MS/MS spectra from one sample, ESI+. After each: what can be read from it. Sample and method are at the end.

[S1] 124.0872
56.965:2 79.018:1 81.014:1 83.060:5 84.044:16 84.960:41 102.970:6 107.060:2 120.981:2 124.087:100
Best ion formula, uncertain: C6H10N3+. The call may need more than this one scan. Retention time: 316 s.

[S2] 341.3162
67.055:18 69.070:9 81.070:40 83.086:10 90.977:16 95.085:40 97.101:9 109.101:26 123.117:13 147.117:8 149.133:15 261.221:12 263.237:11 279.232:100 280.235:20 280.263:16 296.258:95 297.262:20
Best ion formula, uncertain: C20H41N2O2+. A better scan would help confirm this. Retention time: 317 s.
Peaks: 67.055 C5H7+ | 69.070 C5H9+ | 81.070 C6H9+ | 83.086 C6H11+ | 95.085 C7H11+ | 97.101 C7H13+ | 109.101 C8H13+ | 123.117 C9H15+ | 147.117 C11H15+ | 149.133 C11H17+ | 263.237 C18H31O+ | 280.263 C18H34NO+ | 296.258 C18H34NO2+

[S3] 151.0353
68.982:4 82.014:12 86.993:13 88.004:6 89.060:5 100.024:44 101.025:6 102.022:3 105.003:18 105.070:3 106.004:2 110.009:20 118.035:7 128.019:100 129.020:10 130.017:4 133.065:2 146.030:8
Probably not a sample metabolite as such: magnesium adduct ion, MgC5H7N2O2+. Retention time: 318 s.

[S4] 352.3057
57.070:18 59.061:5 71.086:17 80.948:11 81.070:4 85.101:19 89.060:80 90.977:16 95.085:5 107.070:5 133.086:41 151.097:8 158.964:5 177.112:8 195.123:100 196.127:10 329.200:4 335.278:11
Tentatively 2-[2-[2-(2-decoxyethoxy)ethoxy]ethoxy]ethanol, CCCCCCCCCCOCCOCCOCCOCCO or a related isomer (C18H38O5, [M+NH4]+). Likely class: Organooxygen compounds. Retention time: 319 s.
Possible structures for C18H38O5 [M+NH4]+ (probability): 2-[2-[2-(2-decoxyethoxy)ethoxy]ethoxy]ethanol, CCCCCCCCCCOCCOCCOCCOCCO: 0.60 | 2-[2-[2-[2-(8-methylnonoxy)ethoxy]ethoxy]ethoxy]ethanol, CC(C)CCCCCCCOCCOCCOCCOCCO: 0.07 | not listed: 0.33
Peaks: 57.070 C4H9+ | 71.086 C5H11+ | 81.070 C6H9+ | 85.101 C6H13+ | 95.085 C7H11+ | 107.070 C4H11O3+ | 151.097 C6H15O4+ | 195.123 C8H19O5+ | 335.278 C18H39O5+

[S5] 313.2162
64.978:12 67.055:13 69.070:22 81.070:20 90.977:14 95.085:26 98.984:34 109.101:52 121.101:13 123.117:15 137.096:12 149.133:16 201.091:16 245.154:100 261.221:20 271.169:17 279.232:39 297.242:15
Likely formula C21H28O2 ([M+H]+, ion C21H29O2+). Retention time: 322 s.
Possible structures for C21H28O2 [M+H]+ (probability): Avarone, CC1=CCCC2C1(C)CCC(C)C2(C)CC1=CC(=O)C=CC1=O: 0.22 | CC1(C)CCCC2(C)C3=C(CCC12)CC1C(=O)C=CC(=O)C1C3: 0.11 | CC1=C(CC2=CC(=O)C=CC2=O)C2(C)CCCC(C)(C)C2CC1: 0.07 | not listed: 0.60
Peaks: 67.055 C5H7+ | 69.070 C5H9+ | 81.070 C6H9+ | 95.085 C7H11+ | 109.101 C8H13+ | 121.101 C9H13+ | 123.117 C9H15+ | 137.096 C9H13O+ | 149.133 C11H17+ | 201.091 C13H13O2+ | 245.154 C16H21O2+ | 271.169 C18H23O2+

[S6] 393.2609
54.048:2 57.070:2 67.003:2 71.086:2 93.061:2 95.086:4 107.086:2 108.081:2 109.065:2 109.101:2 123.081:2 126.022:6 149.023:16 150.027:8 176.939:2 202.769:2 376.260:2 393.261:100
Ion formula C21H38NaO5+; adduct and structure open. This ion alone may not settle the call. Retention time: 325 s.

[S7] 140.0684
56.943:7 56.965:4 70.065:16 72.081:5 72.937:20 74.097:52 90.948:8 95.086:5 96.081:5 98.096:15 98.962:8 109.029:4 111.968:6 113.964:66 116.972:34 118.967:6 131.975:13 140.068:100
By mass alone: 72.081 C4H10N+, 70.065 C4H8N+. Often a marker: 70.065 (proline immonium); isomers are possible. No confident formula. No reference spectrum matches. Retention time: 325 s.

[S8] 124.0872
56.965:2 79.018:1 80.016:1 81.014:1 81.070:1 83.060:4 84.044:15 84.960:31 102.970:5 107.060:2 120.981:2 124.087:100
Best ion formula, uncertain: C6H10N3+. The call may need more than this one scan. Retention time: 327 s.

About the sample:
Species: Homo sapiens
Acquired on: Q Exactive
Clinical group: schizophrenia
Material: stool
Method: positive mode, Q Exactive
Project: Schizophrenia and aging study
